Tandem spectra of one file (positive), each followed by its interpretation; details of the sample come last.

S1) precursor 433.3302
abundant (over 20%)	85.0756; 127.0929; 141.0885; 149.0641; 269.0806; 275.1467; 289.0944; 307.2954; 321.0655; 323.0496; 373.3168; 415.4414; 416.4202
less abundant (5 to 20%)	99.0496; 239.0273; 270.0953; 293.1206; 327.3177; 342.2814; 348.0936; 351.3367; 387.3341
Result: Ion formula probably C27H45O4+. This scan alone may not settle the call. Much of the strong signal is not assigned to this ion. Retention time: 89.8 min.

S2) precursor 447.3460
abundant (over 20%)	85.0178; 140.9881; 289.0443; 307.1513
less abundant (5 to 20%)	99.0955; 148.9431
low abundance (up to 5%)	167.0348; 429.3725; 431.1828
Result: Ion formula probably C28H47O4+. This scan alone may not settle the call. Much of the strong signal is not assigned to this ion. Retention time: 89.8 min.

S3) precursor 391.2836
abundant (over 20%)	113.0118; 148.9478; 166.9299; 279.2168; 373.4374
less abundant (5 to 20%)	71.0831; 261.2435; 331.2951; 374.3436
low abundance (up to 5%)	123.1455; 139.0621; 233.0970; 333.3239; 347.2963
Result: Ion formula probably C24H39O4+. Much of the strong signal is not assigned to this ion. Retention time: 89.9 min.

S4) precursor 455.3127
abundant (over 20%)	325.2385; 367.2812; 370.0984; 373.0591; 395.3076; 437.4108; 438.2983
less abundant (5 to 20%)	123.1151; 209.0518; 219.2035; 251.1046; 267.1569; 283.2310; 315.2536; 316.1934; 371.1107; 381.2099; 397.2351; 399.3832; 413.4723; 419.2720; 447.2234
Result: Ion formula probably C27H44NaO4+. This scan alone may not settle the call. Much of the strong signal is not assigned to this ion. Retention time: 90.0 min.

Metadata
Organism or sample type: Homo sapiens
MS platform: LTQ Orbitrap Velos
This injection: time: 24 hours; method: lipidomics, positive mode; material: Calu-3 2B4 cells; treatment: mock infection
Title: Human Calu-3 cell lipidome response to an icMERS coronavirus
